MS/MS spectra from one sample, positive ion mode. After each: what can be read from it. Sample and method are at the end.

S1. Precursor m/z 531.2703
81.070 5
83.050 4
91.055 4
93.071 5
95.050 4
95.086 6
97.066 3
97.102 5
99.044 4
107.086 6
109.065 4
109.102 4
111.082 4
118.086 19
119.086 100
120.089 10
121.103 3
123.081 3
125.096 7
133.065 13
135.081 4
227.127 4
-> By mass alone: 119.086 C9H11+, 118.086 C5H12NO2+, 107.086 C8H11+, 95.086 C7H11+. Candidate ion formulas, none certain: C28H39N2O8+ (score 0.39, explains 93%). Retention time: 295 s.

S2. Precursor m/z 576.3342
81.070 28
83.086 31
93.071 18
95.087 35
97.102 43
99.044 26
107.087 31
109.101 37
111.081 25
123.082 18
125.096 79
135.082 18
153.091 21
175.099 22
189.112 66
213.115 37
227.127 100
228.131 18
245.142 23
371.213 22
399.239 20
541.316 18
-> By mass alone: 111.081 C7H11O+, 109.101 C8H13+, 99.044 C5H7O2+, 97.102 C7H13+, 83.086 C6H11+, 81.070 C6H9+. Retention time: 295 s.

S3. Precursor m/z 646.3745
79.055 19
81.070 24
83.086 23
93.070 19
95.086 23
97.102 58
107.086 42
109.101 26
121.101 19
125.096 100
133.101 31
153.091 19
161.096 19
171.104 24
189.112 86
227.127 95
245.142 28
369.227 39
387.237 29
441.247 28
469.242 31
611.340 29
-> Losses from the precursor: H2O + NH3 to 611.340. By mass alone: 133.101 C10H13+, 109.101 C8H13+, 107.086 C8H11+, 97.102 C7H13+, 95.086 C7H11+, 93.070 C7H9+, 83.086 C6H11+, 81.070 C6H9+, 79.055 C6H7+. Candidate ion formulas, none certain: C36H56NO7S+ (score 0.09, explains 100%). Retention time: 295 s.

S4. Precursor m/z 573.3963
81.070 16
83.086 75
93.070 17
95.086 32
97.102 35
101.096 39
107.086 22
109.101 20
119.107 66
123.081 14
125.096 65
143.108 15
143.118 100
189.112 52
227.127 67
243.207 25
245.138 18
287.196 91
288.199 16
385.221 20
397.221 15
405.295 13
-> By mass alone: 119.107 C6H15O2+, 109.101 C8H13+, 107.086 C8H11+, 101.096 C6H13O+, 97.102 C7H13+, 95.086 C7H11+, 93.070 C7H9+, 83.086 C6H11+, 81.070 C6H9+. Retention time: 296 s.

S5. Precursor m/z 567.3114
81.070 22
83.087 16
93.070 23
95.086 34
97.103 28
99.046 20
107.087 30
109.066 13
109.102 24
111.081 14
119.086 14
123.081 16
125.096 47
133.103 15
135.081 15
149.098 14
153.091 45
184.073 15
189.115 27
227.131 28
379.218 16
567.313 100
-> By mass alone: 119.086 C9H11+, 111.081 C7H11O+, 109.102 C8H13+, 95.086 C7H11+, 93.070 C7H9+, 81.070 C6H9+. Retention time: 296 s.

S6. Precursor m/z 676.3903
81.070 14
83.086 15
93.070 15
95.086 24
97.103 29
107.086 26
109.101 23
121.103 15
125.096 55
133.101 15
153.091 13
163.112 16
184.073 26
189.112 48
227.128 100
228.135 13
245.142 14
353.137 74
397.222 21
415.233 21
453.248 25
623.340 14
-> By mass alone: 163.112 C11H15O+, 133.101 C10H13+, 109.101 C8H13+, 107.086 C8H11+, 95.086 C7H11+, 93.070 C7H9+, 83.086 C6H11+, 81.070 C6H9+. Retention time: 296 s.

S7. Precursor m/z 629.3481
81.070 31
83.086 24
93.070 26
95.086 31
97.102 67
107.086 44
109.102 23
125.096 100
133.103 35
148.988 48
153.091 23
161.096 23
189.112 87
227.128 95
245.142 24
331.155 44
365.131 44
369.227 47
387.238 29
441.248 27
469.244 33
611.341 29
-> By mass alone: 109.102 C8H13+, 107.086 C8H11+, 97.102 C7H13+, 95.086 C7H11+, 93.070 C7H9+, 83.086 C6H11+, 81.070 C6H9+. Retention time: 296 s.

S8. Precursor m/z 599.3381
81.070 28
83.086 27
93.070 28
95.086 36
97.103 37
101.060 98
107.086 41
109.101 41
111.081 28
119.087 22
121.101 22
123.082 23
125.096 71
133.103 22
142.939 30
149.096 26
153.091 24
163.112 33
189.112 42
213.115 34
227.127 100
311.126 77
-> By mass alone: 163.112 C11H15O+, 149.096 C10H13O+, 111.081 C7H11O+, 109.101 C8H13+, 107.086 C8H11+, 101.060 C5H9O2+, 95.086 C7H11+, 93.070 C7H9+, 83.086 C6H11+, 81.070 C6H9+. Retention time: 297 s.

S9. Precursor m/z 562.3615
81.070 25 C6H9+
83.086 42 C6H11+
93.070 22 C7H9+
95.086 62 C7H11+
97.102 56 C7H13+
107.086 36 C8H11+
109.102 47 C8H13+
111.081 34 C7H11O+
125.096 100
153.093 21
173.119 19 C12H15N+•
175.097 32 C8H15O4+
189.112 78 C9H17O4+
213.115 29 C14H15NO+•
227.127 80 C12H19O4+
245.142 31 C15H19NO2+•
355.211 35 C19H31O6+
369.227 35 C20H33O6+
385.222 53 C20H33O7+
399.237 19 C21H35O7+
527.320 59 C28H47O9+ (H2O + NH3 lost)
528.324 21
-> Tentative composition C28H52NO10+. Confidence 0.88. Retention time: 297 s.

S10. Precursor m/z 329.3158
268.263 100 C17H34NO+ (C2H7NO lost)
269.266 24
329.316 11 C19H41N2O2+ (precursor)
-> [M+H]+ of C19H40N2O2; probably N,N-dimethyl-3-(tetradecanoylamino)propan-1-amine oxide, CCCCCCCCCCCCCC(=O)NCCC[N+](C)(C)[O-] or a near isomer. Class: Fatty Acyls. Confidence 0.72. Retention time: 298 s.
Chance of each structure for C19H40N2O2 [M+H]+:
N,N-dimethyl-3-(tetradecanoylamino)propan-1-amine oxide, CCCCCCCCCCCCCC(=O)NCCC[N+](C)(C)[O-] (72%)
something else (28%)

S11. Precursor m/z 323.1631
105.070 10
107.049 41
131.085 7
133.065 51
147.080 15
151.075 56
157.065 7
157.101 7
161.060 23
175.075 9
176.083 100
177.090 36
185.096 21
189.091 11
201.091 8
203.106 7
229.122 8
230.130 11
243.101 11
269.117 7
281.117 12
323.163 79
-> Losses from the precursor: C3H6 to 281.117. Candidate ion formulas, none certain: C21H23O3+ (score 0.74, explains 93%); C16H24ClN4O+ (score 0.08, explains 100%). Under C21H23O3+: assigned ions: 281.117 C18H17O3+, 269.117 C17H17O3+, 243.101 C15H15O3+, 229.122 C15H17O2+, 203.106 C13H15O2+, 201.091 C13H13O2+, 189.091 C12H13O2+, 185.096 C13H13O+, 177.090 C11H13O2+, 175.075 C11H11O2+, 161.060 C10H9O2+, 157.101 C12H13+, 157.065 C11H9O+, 151.075 C9H11O2+, 147.080 C10H11O+, 133.065 C9H9O+, 131.085 C10H11+, 107.049 C7H7O+, 105.070 C8H9+. Retention time: 298 s.

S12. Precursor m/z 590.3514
83.086 17 C6H11+
95.086 27 C7H11+
97.102 37 C7H13+
107.086 17 C8H11+
109.101 16 C8H13+
111.081 10 C7H11O+
125.096 65
137.060 14 C8H9O2+
153.091 10 C9H13O2+
171.102 14 C9H15O3+
175.096 11 C8H15O4+
189.112 59 C9H17O4+
213.112 19 C11H17O4+
227.128 100 C12H19O4+
228.131 15
245.138 14 C12H21O5+
367.212 12 C20H31O6+
385.222 39 C20H33O7+
397.221 16 C21H33O7+
415.233 16 C21H35O8+
555.315 23 C29H47O10+ (H2O + NH3 lost)
556.320 11
-> Tentative composition C29H52NO11+. Retention time: 298 s.

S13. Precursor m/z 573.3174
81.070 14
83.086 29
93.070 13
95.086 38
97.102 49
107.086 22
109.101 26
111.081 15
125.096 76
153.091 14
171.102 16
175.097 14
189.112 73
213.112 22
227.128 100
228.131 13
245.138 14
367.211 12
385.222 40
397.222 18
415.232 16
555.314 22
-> By mass alone: 171.102 C9H15O3+, 111.081 C7H11O+, 109.101 C8H13+, 107.086 C8H11+, 97.102 C7H13+, 95.086 C7H11+, 93.070 C7H9+, 83.086 C6H11+, 81.070 C6H9+. Candidate ion formulas, none certain: C29H50O9P+ (score 0.17, explains 96%); C31H45N2O8+ (score 0.17, explains 96%). Retention time: 298 s.

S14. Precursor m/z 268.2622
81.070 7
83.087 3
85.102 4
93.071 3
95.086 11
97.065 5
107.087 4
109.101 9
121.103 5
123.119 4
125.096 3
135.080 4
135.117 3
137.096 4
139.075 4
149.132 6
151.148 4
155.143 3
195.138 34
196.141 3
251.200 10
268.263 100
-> By mass alone: 155.143 C10H19O+, 151.148 C11H19+, 109.101 C8H13+, 97.065 C6H9O+, 95.086 C7H11+, 85.102 C6H13+, 81.070 C6H9+. Retention time: 298 s.

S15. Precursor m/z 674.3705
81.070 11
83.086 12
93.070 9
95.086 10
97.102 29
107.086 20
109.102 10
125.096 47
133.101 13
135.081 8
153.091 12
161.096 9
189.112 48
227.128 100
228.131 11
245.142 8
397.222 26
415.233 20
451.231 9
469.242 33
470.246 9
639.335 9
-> By mass alone: 133.101 C10H13+, 109.102 C8H13+, 107.086 C8H11+, 97.102 C7H13+, 95.086 C7H11+, 93.070 C7H9+, 83.086 C6H11+, 81.070 C6H9+. Retention time: 298 s.

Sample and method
Listed for the study as a whole: Homo sapiens, environmental samples
Instrument: Orbitrap (Q-Exactive)
Study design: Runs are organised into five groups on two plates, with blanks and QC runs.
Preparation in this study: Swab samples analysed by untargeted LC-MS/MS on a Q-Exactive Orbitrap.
Material: swab
Accession: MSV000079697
